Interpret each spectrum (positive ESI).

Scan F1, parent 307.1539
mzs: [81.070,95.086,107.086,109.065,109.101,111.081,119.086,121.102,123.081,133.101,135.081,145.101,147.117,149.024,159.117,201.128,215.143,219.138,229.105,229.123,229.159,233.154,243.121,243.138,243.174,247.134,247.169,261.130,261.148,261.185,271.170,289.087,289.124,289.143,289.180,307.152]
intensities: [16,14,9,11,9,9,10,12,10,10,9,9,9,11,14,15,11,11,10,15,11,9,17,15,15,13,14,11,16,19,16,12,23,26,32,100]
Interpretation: Neutral losses: CH2O2 to 261.148, C2H4O2 to 247.134, CH2O2 + H2O to 243.138, C2H2O3 to 233.154. By mass alone: 159.117 C12H15+, 147.117 C11H15+, 145.101 C11H13+, 135.081 C9H11O+, 133.101 C10H13+, 123.081 C8H11O+, 121.102 C9H13+, 119.086 C9H11+, 111.081 C7H11O+, 109.101 C8H13+, 109.065 C7H9O+, 107.086 C8H11+, 95.086 C7H11+, 81.070 C6H9+. No confident formula. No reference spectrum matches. Elutes at 15.9 min.

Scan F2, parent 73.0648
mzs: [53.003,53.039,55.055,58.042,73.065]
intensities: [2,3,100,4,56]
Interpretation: Likely formula C4H8O ([M+H]+, ion C4H9O+). Likely class: Organooxygen compounds. Elutes at 15.9 min.
Peaks: 73.065 C4H9O+ (precursor); 55.055 C4H7+ loss of H2O
Chance of each structure for C4H8O [M+H]+: Butanone, CCC(C)=O 0.47; 2-methylpropanal, CC(C)C=O 0.11; none of these 0.42

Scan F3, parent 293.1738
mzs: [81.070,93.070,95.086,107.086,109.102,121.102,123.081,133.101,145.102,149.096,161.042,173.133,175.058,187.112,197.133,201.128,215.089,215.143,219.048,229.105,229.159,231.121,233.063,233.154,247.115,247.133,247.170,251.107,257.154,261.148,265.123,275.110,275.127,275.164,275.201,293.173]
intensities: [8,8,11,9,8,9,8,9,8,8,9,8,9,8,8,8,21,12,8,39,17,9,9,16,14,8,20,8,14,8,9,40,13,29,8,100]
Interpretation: Composition C17H25O4+; not identified further. Elutes at 16.0 min.
Peaks: 293.173 C17H25O4+ (precursor); 275.164 C17H23O3+ loss of H2O; 261.148 C16H21O3+ loss of CH4O; 257.154 C17H21O2+ loss of 2 H2O; 247.170 C16H23O2+ loss of CH2O2; 247.133 C15H19O3+ loss of C2H6O; 233.154 C15H21O2+ loss of C2H4O2; 229.159 C16H21O+ loss of CH2O2 + H2O; 215.143 C15H19O+ loss of C2H6O3; 201.128 C14H17O+ loss of C3H8O3; 197.133 C15H17+ loss of C2H8O4; 187.112 C13H15O+ loss of C4H10O3; 173.133 C13H17+ loss of C4H8O4; 149.096 C10H13O+ loss of C7H12O3; 145.102 C11H13+ loss of C6H12O4; 133.101 C10H13+ loss of C7H12O4; 123.081 C8H11O+ loss of C9H14O3; 121.102 C9H13+ loss of C8H12O4; 109.102 C8H13+ loss of C9H12O4; 107.086 C8H11+ loss of C9H14O4; 95.086 C7H11+ loss of C10H14O4; 93.070 C7H9+; 81.070 C6H9+

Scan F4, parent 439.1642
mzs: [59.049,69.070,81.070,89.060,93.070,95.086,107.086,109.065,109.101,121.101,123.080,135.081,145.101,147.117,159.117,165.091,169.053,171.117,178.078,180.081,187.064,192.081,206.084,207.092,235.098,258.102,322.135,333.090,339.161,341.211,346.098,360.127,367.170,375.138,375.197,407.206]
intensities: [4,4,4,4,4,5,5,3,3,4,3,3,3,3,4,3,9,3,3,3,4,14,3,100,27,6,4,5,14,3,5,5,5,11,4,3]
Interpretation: Likely formula C22H23ClN6O2 ([M+H]+, ion C22H24ClN6O2+). Likely class: Azoles. Elutes at 15.9 min.
Peaks: 367.170 C21H24ClN4+ loss of CN2O2; 339.161 C22H19N4+ loss of H5ClN2O2; 333.090 C19H14ClN4+ loss of C3H10N2O2; 258.102 C17H12N3+ loss of C5H12ClN3O2; 235.098 C14H11N4+; 207.092 C14H11N2+; 192.081 C14H10N+; 169.053 C8H10ClN2+; 121.101 C9H13+; 107.086 C8H11+; 95.086 C7H11+; 59.049 C3H7O+
Chance of each structure for C22H23ClN6O2 [M+H]+: CCCC(O)c1nc(Cl)c(CO)n1Cc1ccc(-c2ccccc2-c2nn[nH]n2)cc1 0.16; CC(O)CCc1nc(Cl)c(CO)n1Cc1ccc(-c2ccccc2-c2nn[nH]n2)cc1 0.14; none of these 0.70

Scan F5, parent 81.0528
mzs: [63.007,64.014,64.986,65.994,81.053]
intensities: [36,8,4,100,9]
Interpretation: Ion formula probably C5H6N+. The selected precursor is its M+1 isotope peak. Elutes at 16.1 min.

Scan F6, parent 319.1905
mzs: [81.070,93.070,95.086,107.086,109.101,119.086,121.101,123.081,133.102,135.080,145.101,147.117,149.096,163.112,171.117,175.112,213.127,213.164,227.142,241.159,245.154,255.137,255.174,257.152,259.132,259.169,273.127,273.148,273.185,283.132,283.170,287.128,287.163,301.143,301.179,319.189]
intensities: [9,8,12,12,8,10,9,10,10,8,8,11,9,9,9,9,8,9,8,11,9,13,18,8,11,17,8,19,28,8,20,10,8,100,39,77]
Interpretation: Composition C19H27O4+; not identified further. Elutes at 16.0 min.
Peaks: 319.189 C19H27O4+ (precursor); 301.179 C19H25O3+ loss of H2O; 283.170 C19H23O2+ loss of 2 H2O; 273.185 C18H25O2+ loss of CH2O2; 259.169 C17H23O2+ loss of C2H4O2; 255.174 C18H23O+ loss of CH2O2 + H2O; 245.154 C16H21O2+ loss of C3H6O2; 241.159 C17H21O+ loss of C2H6O3; 213.164 C16H21+ loss of C3H6O4; 213.127 C15H17O+ loss of C4H10O3; 175.112 C12H15O+ loss of C7H12O3; 171.117 C13H15+ loss of C6H12O4; 163.112 C11H15O+ loss of C8H12O3; 149.096 C10H13O+ loss of C9H14O3; 147.117 C11H15+ loss of C8H12O4; 145.101 C11H13+ loss of C8H14O4; 135.080 C9H11O+ loss of C10H16O3; 133.102 C10H13+ loss of C9H14O4; 123.081 C8H11O+ loss of C11H16O3; 121.101 C9H13+ loss of C10H14O4; 119.086 C9H11+; 109.101 C8H13+; 107.086 C8H11+; 95.086 C7H11+; 93.070 C7H9+; 81.070 C6H9+

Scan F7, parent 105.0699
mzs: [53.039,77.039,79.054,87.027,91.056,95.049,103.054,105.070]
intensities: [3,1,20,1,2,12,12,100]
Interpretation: Composition C8H9+; not identified further. May be an in-source fragment. Elutes at 15.8 min.

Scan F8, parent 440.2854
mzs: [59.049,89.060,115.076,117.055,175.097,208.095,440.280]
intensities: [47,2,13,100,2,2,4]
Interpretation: Likely formula C20H38O9 ([M+NH4]+, ion C20H42NO9+). Elutes at 15.9 min.
Peaks: 117.055 C5H9O3+; 115.076 C6H11O2+; 59.049 C3H7O+

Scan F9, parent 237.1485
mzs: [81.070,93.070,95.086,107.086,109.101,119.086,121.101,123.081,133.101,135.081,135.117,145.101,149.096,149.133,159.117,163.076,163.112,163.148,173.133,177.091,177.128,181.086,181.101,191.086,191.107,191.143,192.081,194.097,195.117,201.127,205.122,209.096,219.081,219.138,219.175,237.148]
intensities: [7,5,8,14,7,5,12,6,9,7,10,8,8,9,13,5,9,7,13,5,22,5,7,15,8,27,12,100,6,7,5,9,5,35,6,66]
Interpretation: Likely formula C14H20O3 ([M+H]+, ion C14H21O3+). Elutes at 15.9 min.
Peaks: 237.148 C14H21O3+ (precursor); 219.138 C14H19O2+ loss of H2O; 205.122 C13H17O2+ loss of CH4O; 201.127 C14H17O+ loss of 2 H2O; 191.143 C13H19O+ loss of CH2O2; 191.107 C12H15O2+ loss of C2H6O; 181.086 C10H13O3+ loss of C4H8; 177.128 C12H17O+ loss of C2H4O2; 177.091 C11H13O2+ loss of C3H8O; 173.133 C13H17+ loss of CH2O2 + H2O; 163.148 C12H19+ loss of C2H2O3; 163.112 C11H15O+ loss of C3H6O2; 163.076 C10H11O2+ loss of C4H10O; 159.117 C12H15+ loss of C2H6O3; 149.133 C11H17+ loss of C3H4O3; 149.096 C10H13O+ loss of C4H8O2; 145.101 C11H13+ loss of C3H8O3; 135.117 C10H15+ loss of C4H6O3; 135.081 C9H11O+ loss of C5H10O2; 133.101 C10H13+ loss of C4H8O3; 123.081 C8H11O+ loss of C6H10O2; 121.101 C9H13+ loss of C5H8O3; 119.086 C9H11+ loss of C5H10O3; 109.101 C8H13+ loss of C6H8O3; 107.086 C8H11+ loss of C6H10O3; 95.086 C7H11+ loss of C7H10O3; 93.070 C7H9+ loss of C7H12O3; 81.070 C6H9+ loss of C8H12O3

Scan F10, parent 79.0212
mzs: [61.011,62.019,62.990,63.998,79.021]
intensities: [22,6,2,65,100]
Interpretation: [M+H]+ of C2H6OS: Dimethyl sulfoxide, C[S+](C)[O-]. Elutes at 16.1 min.
Peaks: 79.021 C2H7OS+ (precursor); 61.011 C2H5S+ loss of H2O
Chance of each structure for C2H6OS [M+H]+: Dimethyl sulfoxide, C[S+](C)[O-] 0.90; none of these 0.10

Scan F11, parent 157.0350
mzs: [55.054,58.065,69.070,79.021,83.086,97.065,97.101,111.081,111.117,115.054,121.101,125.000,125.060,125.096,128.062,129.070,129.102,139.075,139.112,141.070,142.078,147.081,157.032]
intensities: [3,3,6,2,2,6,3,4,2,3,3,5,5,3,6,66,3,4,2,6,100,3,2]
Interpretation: Ion formula probably C4H13O2S2+. This ion alone may not settle the call. Elutes at 15.9 min.

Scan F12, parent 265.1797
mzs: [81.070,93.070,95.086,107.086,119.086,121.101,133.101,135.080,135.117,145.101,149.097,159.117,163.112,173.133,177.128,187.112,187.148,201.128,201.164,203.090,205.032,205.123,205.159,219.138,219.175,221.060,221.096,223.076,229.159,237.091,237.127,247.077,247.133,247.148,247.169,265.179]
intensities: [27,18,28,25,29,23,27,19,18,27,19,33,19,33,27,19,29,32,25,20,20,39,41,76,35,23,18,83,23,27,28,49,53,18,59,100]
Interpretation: Composition C16H25O3+; not identified further. Elutes at 15.9 min.
Peaks: 265.179 C16H25O3+ (precursor); 247.169 C16H23O2+ loss of H2O; 229.159 C16H21O+ loss of 2 H2O; 219.175 C15H23O+ loss of CH2O2; 219.138 C14H19O2+ loss of C2H6O; 205.159 C14H21O+ loss of C2H4O2; 205.123 C13H17O2+ loss of C3H8O; 201.164 C15H21+ loss of CH2O2 + H2O; 201.128 C14H17O+ loss of C2H8O2; 187.148 C14H19+ loss of C2H6O3; 187.112 C13H15O+ loss of C3H10O2; 177.128 C12H17O+ loss of C4H8O2; 173.133 C13H17+ loss of C3H8O3; 163.112 C11H15O+ loss of C5H10O2; 159.117 C12H15+ loss of C4H10O3; 149.097 C10H13O+ loss of C6H12O2; 145.101 C11H13+ loss of C5H12O3; 135.117 C10H15+ loss of C6H10O3; 135.080 C9H11O+ loss of C7H14O2; 133.101 C10H13+ loss of C6H12O3; 121.101 C9H13+ loss of C7H12O3; 119.086 C9H11+ loss of C7H14O3; 107.086 C8H11+ loss of C8H14O3; 95.086 C7H11+ loss of C9H14O3; 93.070 C7H9+ loss of C9H16O3; 81.070 C6H9+ loss of C10H16O3

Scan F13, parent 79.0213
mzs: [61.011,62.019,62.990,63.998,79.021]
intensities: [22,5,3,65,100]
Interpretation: [M+H]+ of C2H6OS: Dimethyl sulfoxide, C[S+](C)[O-]. Elutes at 15.9 min.
Peaks: 79.021 C2H7OS+ (precursor); 61.011 C2H5S+ loss of H2O
Chance of each structure for C2H6OS [M+H]+: Dimethyl sulfoxide, C[S+](C)[O-] 0.90; none of these 0.10

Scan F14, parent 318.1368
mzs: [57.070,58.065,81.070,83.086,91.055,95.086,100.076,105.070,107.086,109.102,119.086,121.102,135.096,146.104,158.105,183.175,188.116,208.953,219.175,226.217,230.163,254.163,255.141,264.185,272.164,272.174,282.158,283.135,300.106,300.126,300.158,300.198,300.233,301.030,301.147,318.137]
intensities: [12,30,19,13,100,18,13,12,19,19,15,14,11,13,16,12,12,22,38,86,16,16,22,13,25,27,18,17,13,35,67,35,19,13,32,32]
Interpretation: Neutral losses: H2O to 300.126. By mass alone: 121.102 C9H13+, 119.086 C9H11+, 109.102 C8H13+, 107.086 C8H11+, 105.070 C8H9+, 100.076 C5H10NO+, 95.086 C7H11+, 91.055 C7H7+, 83.086 C6H11+, 81.070 C6H9+, 58.065 C3H8N+, 57.070 C4H9+. Often a marker: 91.055 (benzyl or tropylium); isomers are possible. No confident formula. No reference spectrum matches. Elutes at 16.0 min.

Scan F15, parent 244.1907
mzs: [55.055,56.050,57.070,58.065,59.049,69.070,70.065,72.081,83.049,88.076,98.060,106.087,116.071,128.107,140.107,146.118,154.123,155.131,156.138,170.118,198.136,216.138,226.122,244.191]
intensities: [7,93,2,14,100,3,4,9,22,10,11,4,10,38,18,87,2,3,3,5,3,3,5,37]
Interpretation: [M+H]+ of C13H25NO3; best candidate, uncertain: CC(C)(O)CON1C(C)(C)CC(=O)CC1(C)C. Elutes at 16.0 min.
Peaks: 244.191 C13H26NO3+ (precursor); 170.118 C9H16NO2+ loss of C4H10O; 146.118 C7H16NO2+ loss of C6H10O; 140.107 C8H14NO+ loss of C5H12O2; 128.107 C7H14NO+ loss of C6H12O2; 116.071 C5H10NO2+ loss of C8H16O; 106.087 C4H12NO2+ loss of C9H14O; 98.060 C5H8NO+ loss of C8H18O2; 88.076 C4H10NO+ loss of C9H16O2; 83.049 C5H7O+ loss of C8H19NO2; 72.081 C4H10N+ loss of C9H16O3; 59.049 C3H7O+ loss of C10H19NO2; 58.065 C3H8N+ loss of C10H18O3; 56.050 C3H6N+ loss of C10H20O3; 55.055 C4H7+ loss of C9H19NO3
Chance of each structure for C13H25NO3 [M+H]+: CC(C)(O)CON1C(C)(C)CC(=O)CC1(C)C 0.63; CC(C)(O)CON1CCC(=O)C(C)(C)C1(C)C 0.07; none of these 0.30

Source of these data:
Acquired on: Q Exactive HF
Sample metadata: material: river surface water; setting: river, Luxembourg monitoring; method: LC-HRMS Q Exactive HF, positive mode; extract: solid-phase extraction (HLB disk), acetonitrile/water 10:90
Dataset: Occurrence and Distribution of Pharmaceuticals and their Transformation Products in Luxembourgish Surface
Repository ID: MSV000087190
